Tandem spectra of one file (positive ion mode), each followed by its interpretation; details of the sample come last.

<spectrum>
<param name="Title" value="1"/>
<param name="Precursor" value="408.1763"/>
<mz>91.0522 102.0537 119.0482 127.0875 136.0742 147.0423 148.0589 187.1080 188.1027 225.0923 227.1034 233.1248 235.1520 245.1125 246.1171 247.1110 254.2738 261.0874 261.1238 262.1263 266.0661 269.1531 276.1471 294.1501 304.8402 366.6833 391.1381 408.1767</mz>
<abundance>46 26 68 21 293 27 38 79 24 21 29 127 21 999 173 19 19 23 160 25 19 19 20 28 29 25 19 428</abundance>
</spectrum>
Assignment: Likely Tyr-Pro-Glu, NC(Cc1ccc(O)cc1)C(=O)N1CCCC1C(=O)NC(CCC(=O)O)C(=O)O or a close isomer (C19H25N3O7, [M+H]+). Class: Polypeptides. Estimated probability 0.74. tR 44 s.
Structure candidates for C19H25N3O7 [M+H]+, most likely first: Tyr-Pro-Glu, NC(Cc1ccc(O)cc1)C(=O)N1CCCC1C(=O)NC(CCC(=O)O)C(=O)O 0.74; none of these 0.26
Annotated peaks: 408.1767 C19H26N3O7+ precursor; 261.1238 C14H17N2O3+ loss of C5H9NO4; 245.1125 C10H17N2O5+ loss of C9H9NO2; 187.1080 C8H15N2O3+; 136.0742 C8H10NO+; 119.0482 C8H7O+

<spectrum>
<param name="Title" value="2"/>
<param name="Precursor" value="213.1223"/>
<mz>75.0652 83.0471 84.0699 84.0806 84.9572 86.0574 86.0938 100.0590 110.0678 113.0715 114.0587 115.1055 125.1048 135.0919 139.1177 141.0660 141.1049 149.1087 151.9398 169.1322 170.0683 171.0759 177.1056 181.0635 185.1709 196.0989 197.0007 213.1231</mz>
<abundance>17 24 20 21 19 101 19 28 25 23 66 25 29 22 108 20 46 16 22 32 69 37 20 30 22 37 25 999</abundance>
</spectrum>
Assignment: Composition C10H17N2O3+; not identified further. This scan alone may not settle the call. tR 46 s.

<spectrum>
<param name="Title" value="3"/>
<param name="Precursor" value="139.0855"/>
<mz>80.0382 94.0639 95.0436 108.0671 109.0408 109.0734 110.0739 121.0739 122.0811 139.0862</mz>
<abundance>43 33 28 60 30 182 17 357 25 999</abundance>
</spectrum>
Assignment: Tentative composition C7H11N2O+. This scan alone may not settle the call. tR 46 s.

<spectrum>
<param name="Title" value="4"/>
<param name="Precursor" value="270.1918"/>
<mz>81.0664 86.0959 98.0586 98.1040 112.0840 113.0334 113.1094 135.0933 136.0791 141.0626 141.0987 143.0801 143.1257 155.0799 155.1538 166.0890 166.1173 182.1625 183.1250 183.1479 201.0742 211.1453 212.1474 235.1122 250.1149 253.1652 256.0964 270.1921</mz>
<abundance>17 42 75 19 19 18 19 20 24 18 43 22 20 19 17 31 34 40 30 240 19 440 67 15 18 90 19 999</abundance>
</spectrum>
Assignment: Composition C12H24N5O2+; not identified further. This scan alone may not settle the call. tR 46 s.

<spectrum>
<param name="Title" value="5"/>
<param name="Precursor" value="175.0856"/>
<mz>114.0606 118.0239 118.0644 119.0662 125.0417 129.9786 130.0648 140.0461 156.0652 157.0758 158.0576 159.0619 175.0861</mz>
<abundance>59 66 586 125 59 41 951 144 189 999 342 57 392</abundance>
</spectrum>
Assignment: Likely formula C10H10N2O ([M+H]+, ion C10H11N2O+). This scan alone may not settle the call. Estimated probability 0.83. tR 47 s.
Structure candidates for C10H10N2O [M+H]+, most likely first: 2-amino-1-(1H-indol-3-yl)ethanone, NCC(=O)c1c[nH]c2ccccc12 0.28; none of these 0.72
Annotated peaks: 175.0861 C10H11N2O+ precursor; 157.0758 C10H9N2+ loss of H2O; 130.0648 C9H8N+ loss of CH3NO; 118.0644 C8H8N+ loss of C2H3NO

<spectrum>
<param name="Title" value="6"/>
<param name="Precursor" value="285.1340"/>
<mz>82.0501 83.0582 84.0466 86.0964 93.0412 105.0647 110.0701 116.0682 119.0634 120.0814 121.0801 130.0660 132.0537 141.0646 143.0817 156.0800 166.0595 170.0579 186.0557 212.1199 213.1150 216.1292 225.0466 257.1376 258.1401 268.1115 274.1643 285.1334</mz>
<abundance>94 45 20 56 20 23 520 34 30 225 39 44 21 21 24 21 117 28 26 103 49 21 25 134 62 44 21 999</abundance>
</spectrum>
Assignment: [M+H]+ of C15H16N4O2; a weak lead is CYCLO(-HIS-PHE), O=C1NC(Cc2cnc[nH]2)C(=O)NC1Cc1ccccc1 or something close to it. Class: Carboxylic acids and derivatives. Estimated probability 0.59. tR 48 s.
Structure candidates for C15H16N4O2 [M+H]+, most likely first: CYCLO(-HIS-PHE), O=C1NC(Cc2cnc[nH]2)C(=O)NC1Cc1ccccc1 0.59; none of these 0.41
Annotated peaks: 285.1334 C15H17N4O2+ precursor; 257.1376 C14H17N4O+ loss of CO; 186.0557 C11H8NO2+ loss of C4H9N3; 166.0595 C7H8N3O2+ loss of C8H9N; 143.0817 C6H11N2O2+ loss of C9H6N2; 110.0701 C5H8N3+ loss of C10H9NO2; 105.0647 C3H9N2O2+ loss of C12H8N2; 86.0964 C5H12N+ loss of C10H5N3O2

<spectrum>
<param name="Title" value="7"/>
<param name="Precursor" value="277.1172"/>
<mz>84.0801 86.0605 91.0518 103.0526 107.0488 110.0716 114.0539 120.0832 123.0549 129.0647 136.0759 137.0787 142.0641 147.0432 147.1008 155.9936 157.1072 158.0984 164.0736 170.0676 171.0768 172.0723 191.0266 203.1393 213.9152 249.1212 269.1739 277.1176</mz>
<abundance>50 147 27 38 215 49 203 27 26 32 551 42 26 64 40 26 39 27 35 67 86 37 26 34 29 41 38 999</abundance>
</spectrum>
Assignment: [M+H]+ of C14H16N2O4; a weak lead is cyclo(3-Hydroxy-Pro-Tyr), O=C1NC(Cc2ccc(O)cc2)C(=O)N2CC(O)CC12 or something close to it. Class: Carboxylic acids and derivatives. Estimated probability 0.65. tR 49 s.
Structure candidates for C14H16N2O4 [M+H]+, most likely first: cyclo(3-Hydroxy-Pro-Tyr), O=C1NC(Cc2ccc(O)cc2)C(=O)N2CC(O)CC12 0.65; none of these 0.35
Annotated peaks: 277.1176 C14H17N2O4+ precursor; 249.1212 C13H17N2O3+ loss of CO; 171.0768 C7H11N2O3+ loss of C7H6O; 170.0676 C7H10N2O3+•; 147.0432 C9H7O2+ loss of C5H10N2O2; 142.0641 C10H8N+ loss of C4H9NO4; 136.0759 C8H10NO+ loss of C6H7NO3; 129.0647 C5H9N2O2+ loss of C9H8O2; 123.0549 C6H7N2O+ loss of C8H10O3; 114.0539 C5H8NO2+ loss of C9H9NO2; 107.0488 C7H7O+ loss of C7H10N2O3; 86.0605 C4H8NO+ loss of C10H9NO3; 84.0801 C5H10N+ loss of C9H7NO4

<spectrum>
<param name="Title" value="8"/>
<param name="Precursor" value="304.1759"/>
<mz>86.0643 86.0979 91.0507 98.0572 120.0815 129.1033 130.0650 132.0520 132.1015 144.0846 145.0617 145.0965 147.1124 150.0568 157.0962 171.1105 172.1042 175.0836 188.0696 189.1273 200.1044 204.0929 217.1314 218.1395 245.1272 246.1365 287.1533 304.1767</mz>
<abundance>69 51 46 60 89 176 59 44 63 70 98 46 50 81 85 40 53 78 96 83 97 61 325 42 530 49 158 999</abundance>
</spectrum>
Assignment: Tentative composition C15H22N5O2+. Estimated probability 0.58. tR 51 s.
Structure candidates for C15H21N5O2 [M+H]+, most likely first: N=C(N)NCCCC1NC(=O)C(Cc2ccccc2)NC1=O 0.38; none of these 0.62
Annotated peaks: 304.1767 C15H22N5O2+ precursor; 245.1272 C14H17N2O2+ loss of CH5N3; 218.1395 C11H16N5+ loss of C4H6O2; 200.1044 C11H12N4+•; 188.0696 C11H10NO2+ loss of C4H12N4; 175.0836 C8H9N5+•; 157.0962 C7H13N2O2+ loss of C8H9N3; 147.1124 C6H15N2O2+ loss of C9H7N3; 145.0965 C6H13N2O2+ loss of C9H9N3; 132.1015 C6H14NO2+ loss of C9H8N4; 130.0650 C9H8N+ loss of C6H14N4O2; 91.0507 C2H7N2O2+

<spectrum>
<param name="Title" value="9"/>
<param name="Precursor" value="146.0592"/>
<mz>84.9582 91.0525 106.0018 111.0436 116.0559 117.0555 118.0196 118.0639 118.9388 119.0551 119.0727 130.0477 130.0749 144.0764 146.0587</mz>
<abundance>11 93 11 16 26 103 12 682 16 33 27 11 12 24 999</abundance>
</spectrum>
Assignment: Composition C9H8NO+; not identified further. This scan alone may not settle the call. Estimated probability 0.97. tR 53 s.
Annotated peaks: 146.0587 C9H8NO+ precursor; 118.0639 C8H8N+ loss of CO

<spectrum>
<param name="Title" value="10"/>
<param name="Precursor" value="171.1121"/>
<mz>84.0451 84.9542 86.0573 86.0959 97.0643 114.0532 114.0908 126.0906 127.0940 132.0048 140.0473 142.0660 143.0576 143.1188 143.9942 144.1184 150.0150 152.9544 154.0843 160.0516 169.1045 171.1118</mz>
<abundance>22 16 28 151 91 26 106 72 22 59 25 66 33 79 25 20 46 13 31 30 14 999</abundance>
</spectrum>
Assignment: Likely formula C8H14N2O2 ([M+H]+, ion C8H15N2O2+). tR 54 s.

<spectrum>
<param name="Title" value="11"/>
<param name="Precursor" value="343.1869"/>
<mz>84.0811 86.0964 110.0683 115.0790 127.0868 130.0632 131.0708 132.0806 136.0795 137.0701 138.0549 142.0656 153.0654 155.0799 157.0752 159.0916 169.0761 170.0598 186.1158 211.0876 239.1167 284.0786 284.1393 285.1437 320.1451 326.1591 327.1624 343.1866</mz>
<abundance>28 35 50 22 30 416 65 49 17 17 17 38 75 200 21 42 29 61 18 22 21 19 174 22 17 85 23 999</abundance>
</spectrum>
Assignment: Likely formula C17H22N6O2 ([M+H]+, ion C17H23N6O2+). Class: Indoles and derivatives. Estimated probability 0.89. tR 57 s.
Structure candidates for C17H22N6O2 [M+H]+, most likely first: NC(N)=NCCCC1NC(=O)C(Cc2c[nH]c3ccccc23)NC1=O 0.55; none of these 0.45
Annotated peaks: 343.1866 C17H23N6O2+ precursor; 326.1591 C17H20N5O2+ loss of NH3; 284.1393 C16H18N3O2+ loss of CH5N3; 239.1167 C15H15N2O+ loss of C2H8N4O; 211.0876 C13H11N2O+ loss of C4H12N4O; 170.0598 C11H8NO+ loss of C6H15N5O; 169.0761 C11H9N2+ loss of C6H14N4O2; 159.0916 C10H11N2+ loss of C7H12N4O2; 157.0752 C10H9N2+ loss of C7H14N4O2; 153.0654 C7H9N2O2+ loss of C10H14N4; 142.0656 C10H8N+; 138.0549 C7H8NO2+; 137.0701 C7H9N2O+; 132.0806 C9H10N+; 127.0868 C6H11N2O+; 86.0964 C5H12N+; 84.0811 C5H10N+

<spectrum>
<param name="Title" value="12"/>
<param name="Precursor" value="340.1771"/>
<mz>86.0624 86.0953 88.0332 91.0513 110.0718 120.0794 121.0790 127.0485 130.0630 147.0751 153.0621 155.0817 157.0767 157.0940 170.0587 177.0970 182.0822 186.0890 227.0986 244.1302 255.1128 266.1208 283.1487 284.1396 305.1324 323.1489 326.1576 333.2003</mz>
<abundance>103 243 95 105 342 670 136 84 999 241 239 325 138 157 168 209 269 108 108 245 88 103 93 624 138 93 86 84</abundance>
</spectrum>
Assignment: Tentative composition C18H22N5O2+. This scan alone may not settle the call. Estimated probability 0.84. tR 57 s.
Annotated peaks: 323.1489 C18H19N4O2+ loss of NH3; 284.1396 C16H18N3O2+ loss of C2H4N2; 255.1128 C15H15N2O2+ loss of C3H7N3; 244.1302 C13H16N4O+•; 186.0890 C10H10N4+•; 182.0822 C12H10N2+•; 170.0587 C11H8NO+ loss of C7H14N4O; 157.0767 C10H9N2+ loss of C8H13N3O2; 155.0817 C7H11N2O2+ loss of C11H11N3; 110.0718 C5H8N3+; 86.0953 C5H12N+

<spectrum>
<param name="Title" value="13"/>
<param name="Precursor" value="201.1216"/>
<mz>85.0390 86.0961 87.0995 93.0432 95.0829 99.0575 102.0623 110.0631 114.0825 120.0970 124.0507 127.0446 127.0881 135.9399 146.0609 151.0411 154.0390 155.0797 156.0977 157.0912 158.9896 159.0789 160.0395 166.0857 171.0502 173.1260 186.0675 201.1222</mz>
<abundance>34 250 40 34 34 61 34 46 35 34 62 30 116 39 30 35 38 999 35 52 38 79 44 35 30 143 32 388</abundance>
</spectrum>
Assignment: Composition C9H17N2O3+; not identified further. This scan alone may not settle the call. Much of the strong signal is not assigned to this ion. tR 58 s.

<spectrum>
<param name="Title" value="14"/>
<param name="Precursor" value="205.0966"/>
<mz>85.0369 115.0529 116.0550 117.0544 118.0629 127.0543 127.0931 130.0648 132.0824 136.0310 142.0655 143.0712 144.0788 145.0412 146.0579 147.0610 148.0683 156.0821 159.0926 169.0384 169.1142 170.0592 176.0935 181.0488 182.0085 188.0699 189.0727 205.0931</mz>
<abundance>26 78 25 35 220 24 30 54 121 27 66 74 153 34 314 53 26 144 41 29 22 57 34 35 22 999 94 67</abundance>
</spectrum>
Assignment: Likely formula C11H12N2O2 ([M+H]+, ion C11H13N2O2+). This scan alone may not settle the call. Estimated probability 0.75. tR 59 s.
Structure candidates for C11H12N2O2 [M+H]+, most likely first: Tryptophan, NC(Cc1c[nH]c2ccccc12)C(=O)O 0.32; none of these 0.68
Annotated peaks: 188.0699 C11H10NO2+ loss of NH3; 170.0592 C11H8NO+ loss of H2O + NH3; 142.0655 C10H8N+ loss of CH5NO2; 130.0648 C9H8N+ loss of C2H5NO2; 115.0529 C9H7+ loss of C2H6N2O2

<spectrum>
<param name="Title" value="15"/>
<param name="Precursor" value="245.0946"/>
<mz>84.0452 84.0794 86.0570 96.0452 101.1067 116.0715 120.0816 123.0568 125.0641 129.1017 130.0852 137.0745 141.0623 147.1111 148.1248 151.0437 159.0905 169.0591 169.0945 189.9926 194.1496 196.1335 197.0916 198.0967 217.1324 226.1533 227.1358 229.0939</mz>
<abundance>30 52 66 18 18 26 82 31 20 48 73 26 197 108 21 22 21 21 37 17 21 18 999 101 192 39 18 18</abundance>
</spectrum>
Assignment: [M+H]+ of C10H16N2O3S; a weak lead is CSCCC1NC(=O)C2CC(O)CN2C1=O or something close to it. Class: Carboxylic acids and derivatives. Estimated probability 0.59. tR 59 s.
Structure candidates for C10H16N2O3S [M+H]+, most likely first: CSCCC1NC(=O)C2CC(O)CN2C1=O 0.59; none of these 0.41
Annotated peaks: 197.0916 C9H13N2O3+ loss of CH4S; 130.0852 C6H12NO2+ loss of C4H5NOS; 129.1017 C6H13N2O+ loss of C4H4O2S; 84.0794 C5H10N+ loss of C5H7NO3S

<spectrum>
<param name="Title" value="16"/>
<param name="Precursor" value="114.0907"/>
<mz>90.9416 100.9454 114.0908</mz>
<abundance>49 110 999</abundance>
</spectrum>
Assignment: Composition C6H12NO+; not identified further. This scan alone may not settle the call. tR 61 s.

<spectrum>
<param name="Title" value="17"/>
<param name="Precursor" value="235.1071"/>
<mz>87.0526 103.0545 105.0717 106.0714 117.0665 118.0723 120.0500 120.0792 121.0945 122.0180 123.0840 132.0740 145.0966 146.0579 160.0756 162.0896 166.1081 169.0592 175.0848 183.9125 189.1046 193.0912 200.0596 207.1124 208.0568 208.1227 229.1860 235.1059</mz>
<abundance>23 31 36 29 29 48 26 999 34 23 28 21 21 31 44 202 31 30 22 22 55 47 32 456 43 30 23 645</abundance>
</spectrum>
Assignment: [M+H]+ of C12H14N2O3; a weak lead is CYCLO(-PHE-SER), O=C1NC(Cc2ccccc2)C(=O)NC1CO or something close to it. Class: Carboxylic acids and derivatives. Estimated probability 0.58. tR 62 s.
Structure candidates, most likely first: CYCLO(-PHE-SER), O=C1NC(Cc2ccccc2)C(=O)NC1CO as [M+H]+ 0.58; Ser-phe, NC(CO)C(=O)NC(Cc1ccccc1)C(=O)O as [M+H-H2O]+ 0.06; none of these 0.36
Annotated peaks: 235.1059 C12H15N2O3+ precursor; 207.1124 C11H15N2O2+ loss of CO; 162.0896 C10H12NO+ loss of C2H3NO2; 160.0756 C10H10NO+ loss of C2H5NO2

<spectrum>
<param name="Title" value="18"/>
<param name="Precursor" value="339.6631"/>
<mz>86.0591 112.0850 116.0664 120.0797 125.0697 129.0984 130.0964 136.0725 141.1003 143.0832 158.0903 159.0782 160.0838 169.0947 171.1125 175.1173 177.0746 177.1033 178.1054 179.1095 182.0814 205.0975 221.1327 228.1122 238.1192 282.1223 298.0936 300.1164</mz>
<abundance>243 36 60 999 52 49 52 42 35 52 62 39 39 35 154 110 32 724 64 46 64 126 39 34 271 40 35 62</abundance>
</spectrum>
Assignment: Low-mass fragments fit 130.0964 C5H12N3O+, 86.0591 C4H8NO+. tR 62 s.

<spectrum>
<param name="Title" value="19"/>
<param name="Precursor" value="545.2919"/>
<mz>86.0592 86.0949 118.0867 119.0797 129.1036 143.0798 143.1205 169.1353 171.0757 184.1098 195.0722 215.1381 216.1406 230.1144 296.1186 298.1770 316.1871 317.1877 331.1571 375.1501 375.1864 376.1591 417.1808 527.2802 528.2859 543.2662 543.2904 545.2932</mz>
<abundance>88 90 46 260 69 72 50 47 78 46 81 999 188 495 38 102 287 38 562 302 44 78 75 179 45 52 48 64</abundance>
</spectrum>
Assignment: Likely formula C23H40N6O9 ([M+H]+, ion C23H41N6O9+). Estimated probability 0.80. tR 62 s.
Structure candidates for C23H40N6O9 [M+H]+, most likely first: CC(C)C(NC(=O)C1CCCN1C(=O)C(NC(=O)C(CCC(N)=O)NC(=O)C(N)C(C)O)C(C)O)C(=O)O (in silico) 0.12; none of these 0.88
Annotated peaks: 527.2802 C23H39N6O8+ loss of H2O; 376.1591 C16H26NO9+ loss of C7H15N5; 375.1864 C15H27N4O7+ loss of C8H14N2O2; 375.1501 C14H23N4O8+ loss of C9H18N2O; 331.1571 C8H23N6O8+; 215.1381 C10H19N2O3+; 195.0722 C4H11N4O5+; 171.0757 C7H11N2O3+; 118.0867 C5H12NO2+; 86.0949 C5H12N+; 86.0592 C4H8NO+

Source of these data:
Study organism: Homo sapiens
MS platform: maXis
Preparation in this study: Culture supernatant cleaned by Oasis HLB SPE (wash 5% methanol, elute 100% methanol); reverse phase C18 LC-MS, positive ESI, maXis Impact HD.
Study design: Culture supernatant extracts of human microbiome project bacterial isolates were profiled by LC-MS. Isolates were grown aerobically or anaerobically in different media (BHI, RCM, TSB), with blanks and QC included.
Sample metadata: material: culture supernatant; strain: Actinomyces viscosus C505; setting: anaerobic; method: C18 reverse phase, positive ESI, maXis Impact HD; extract: SPE, 100% methanol elution; medium: brain heart infusion broth
Data set: HMP cultures full set
Tags: bacteria, cultures, gut
